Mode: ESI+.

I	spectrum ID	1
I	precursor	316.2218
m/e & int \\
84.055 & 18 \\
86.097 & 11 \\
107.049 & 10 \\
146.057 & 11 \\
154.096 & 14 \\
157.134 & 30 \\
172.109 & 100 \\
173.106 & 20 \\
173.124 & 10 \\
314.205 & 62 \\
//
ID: Ranked ion formulas (unconfirmed): C15H30N3O4+ (score 0.20, explains 81%). Fragments with one fitting formula: 86.097 C5H12N+. Retention time: 3.1 min.

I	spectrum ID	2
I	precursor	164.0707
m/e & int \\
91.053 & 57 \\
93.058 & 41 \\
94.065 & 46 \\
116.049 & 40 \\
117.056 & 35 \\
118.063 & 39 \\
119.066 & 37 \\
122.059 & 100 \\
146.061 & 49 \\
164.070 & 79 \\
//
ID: The ion is C9H10NO2+. This scan alone may not settle the call. Retention time: 2.8 min.

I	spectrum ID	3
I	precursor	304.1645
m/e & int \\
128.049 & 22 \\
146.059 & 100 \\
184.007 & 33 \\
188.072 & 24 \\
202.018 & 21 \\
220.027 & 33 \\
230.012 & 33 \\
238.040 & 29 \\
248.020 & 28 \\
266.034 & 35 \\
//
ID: Best ion formula, uncertain: C16H22N3O3+. Some main peaks are unassigned, so the spectrum may be mixed. Retention time: 2.6 min.

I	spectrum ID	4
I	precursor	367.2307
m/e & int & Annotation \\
84.079 & 18 &  \\
120.045 & 19 & C7H6NO+ \\
179.117 & 97 & C10H15N2O+ \\
180.122 & 21 &  \\
262.193 & 56 &  \\
263.174 & 20 & C15H23N2O2+ \\
304.200 & 21 & C17H26N3O2+ loss of CH5NO2 \\
350.206 & 100 & C18H28N3O4+ loss of NH3 \\
351.211 & 19 &  \\
367.230 & 24 & C18H31N4O4+ (precursor) \\
//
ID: Best ion formula, uncertain: C18H31N4O4+. This scan alone may not settle the call. (p = 0.71). Retention time: 2.5 min.

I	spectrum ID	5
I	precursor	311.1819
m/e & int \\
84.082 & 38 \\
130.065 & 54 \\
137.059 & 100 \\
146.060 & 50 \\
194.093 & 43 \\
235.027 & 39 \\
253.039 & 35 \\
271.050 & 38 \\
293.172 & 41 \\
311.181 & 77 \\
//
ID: Mass differences fit H2O to 293.172. Fragments with one fitting formula: 130.065 C9H8N+. Retention time: 2.9 min.

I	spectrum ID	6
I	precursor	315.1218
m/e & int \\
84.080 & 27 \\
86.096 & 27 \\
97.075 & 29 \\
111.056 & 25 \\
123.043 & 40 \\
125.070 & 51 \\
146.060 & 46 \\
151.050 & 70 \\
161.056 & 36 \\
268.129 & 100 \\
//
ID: Fragments with one fitting formula: 111.056 C5H7N2O+, 86.096 C5H12N+, 84.080 C5H10N+. Retention time: 2.7 min.

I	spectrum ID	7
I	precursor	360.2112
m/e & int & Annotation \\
129.103 & 16 & C6H13N2O+ \\
130.086 & 9 & C6H12NO2+ \\
147.042 & 10 &  \\
162.052 & 10 &  \\
197.128 & 16 & C10H17N2O2+ \\
202.099 & 9 &  \\
215.137 & 11 & C10H19N2O3+ \\
216.088 & 100 & C9H14NO5+ \\
239.093 & 15 &  \\
331.114 & 14 &  \\
//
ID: C16H30N3O6+; most likely C16H29N3O6 as [M+H]+. No structure assigned. This scan alone may not settle the call. (p = 0.75). Retention time: 2.6 min.

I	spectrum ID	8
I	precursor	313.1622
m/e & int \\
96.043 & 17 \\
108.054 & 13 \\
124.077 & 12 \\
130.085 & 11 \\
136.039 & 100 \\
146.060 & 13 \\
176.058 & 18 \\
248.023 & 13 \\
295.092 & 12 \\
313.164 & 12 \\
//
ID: Fragments with one fitting formula: 124.077 C7H10NO+. Retention time: 2.6 min.

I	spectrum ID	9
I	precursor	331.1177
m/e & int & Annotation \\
121.064 & 13 & C8H9O+ \\
123.044 & 58 & C7H7O2+ \\
149.060 & 100 & C9H9O2+ \\
152.070 & 23 &  \\
161.060 & 70 & C10H9O2+ \\
165.054 & 15 & C9H9O3+ \\
259.112 & 19 &  \\
267.102 & 11 & C17H15O3+ loss of CH2O2 + H2O \\
277.084 & 11 & C18H13O3+ loss of 3 H2O \\
280.070 & 10 &  \\
//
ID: C18H19O6+; most likely C18H18O6 as [M+H]+. No structure assigned. This scan alone may not settle the call. (p = 0.70). Retention time: 3.3 min.

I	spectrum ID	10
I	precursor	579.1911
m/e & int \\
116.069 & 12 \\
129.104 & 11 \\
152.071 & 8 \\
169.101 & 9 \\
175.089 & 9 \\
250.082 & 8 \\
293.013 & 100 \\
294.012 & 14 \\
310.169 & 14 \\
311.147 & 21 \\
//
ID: Fragments with one fitting formula: 169.101 C13H13+, 152.071 C8H10NO2+, 116.069 C5H10NO2+. Retention time: 2.7 min.

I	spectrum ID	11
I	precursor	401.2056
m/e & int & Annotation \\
107.047 & 38 &  \\
110.070 & 50 &  \\
120.084 & 27 &  \\
151.038 & 27 & C8H7O3+ \\
162.053 & 37 & C9H8NO2+ \\
225.092 & 100 & C15H13O2+ \\
268.084 & 27 &  \\
281.088 & 39 &  \\
282.096 & 28 &  \\
299.105 & 46 &  \\
//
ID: Best ion formula, uncertain: C22H29N2O5+. (p = 0.53). Retention time: 3.3 min.

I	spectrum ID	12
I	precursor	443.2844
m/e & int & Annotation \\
86.097 & 13 & C5H12N+ \\
116.070 & 17 & C5H10NO2+ \\
120.082 & 14 & C8H10N+ \\
157.134 & 9 & C8H17N2O+ \\
173.129 & 10 & C8H17N2O2+ \\
180.102 & 12 & C10H14NO2+ \\
187.144 & 100 & C9H19N2O2+ \\
188.148 & 14 &  \\
206.118 & 15 & C12H16NO2+ \\
215.139 & 14 & C10H19N2O3+ \\
//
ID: Best ion formula, uncertain: C21H39N4O6+. (p = 0.69). Retention time: 3.2 min.

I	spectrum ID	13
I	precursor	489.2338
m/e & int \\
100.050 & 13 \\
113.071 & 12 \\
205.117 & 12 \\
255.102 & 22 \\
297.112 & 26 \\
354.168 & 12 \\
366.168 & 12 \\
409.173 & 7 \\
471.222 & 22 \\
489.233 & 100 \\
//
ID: Ranked ion formulas (unconfirmed): C24H33N4O7+ (score 0.23, explains 96%). Mass differences fit H2O to 471.222. Fragments with one fitting formula: 113.071 C5H9N2O+, 100.050 C3H6N3O+. Retention time: 3.1 min.

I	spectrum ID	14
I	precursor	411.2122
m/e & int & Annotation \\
105.071 & 29 & C8H9+ \\
110.071 & 22 &  \\
120.082 & 31 & C8H10N+ \\
144.081 & 22 & C10H10N+ \\
198.090 & 72 & C13H12NO+ \\
200.108 & 33 &  \\
234.111 & 100 & C13H16NO3+ \\
235.113 & 22 &  \\
311.176 & 22 & C19H23N2O2+ \\
357.178 & 59 & C20H25N2O4+ loss of 3 H2O \\
//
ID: C20H31N2O7+; most likely C20H30N2O7 as [M+H]+. No structure assigned. This scan alone may not settle the call. (p = 0.74). Retention time: 2.9 min.

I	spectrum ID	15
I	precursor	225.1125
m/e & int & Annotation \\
91.053 & 13 & C7H7+ \\
119.085 & 15 & C9H11+ \\
121.065 & 8 & C8H9O+ \\
123.044 & 13 & C7H7O2+ \\
124.053 & 8 &  \\
137.096 & 8 & C9H13O+ loss of C3H4O3 \\
149.061 & 6 &  \\
152.047 & 7 &  \\
163.058 & 6 &  \\
167.070 & 100 & C9H11O3+ loss of C3H6O \\
//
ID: C12H17O4+; most likely C12H16O4 as [M+H]+. No structure assigned. (p = 0.78). Retention time: 3.0 min.
Structure candidates for C12H16O4 [M+H]+, most likely first: syringylacetone, COc1cc(CCC(C)=O)cc(OC)c1O: 22%; something else: 78%

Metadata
Sample origin: Mus musculus
Instrument: maXis
Material: feces
Treatment stage: Post-treatment
Method: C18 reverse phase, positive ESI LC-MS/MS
Treatment: drinking water only (control)
Time: day after treatment: d17
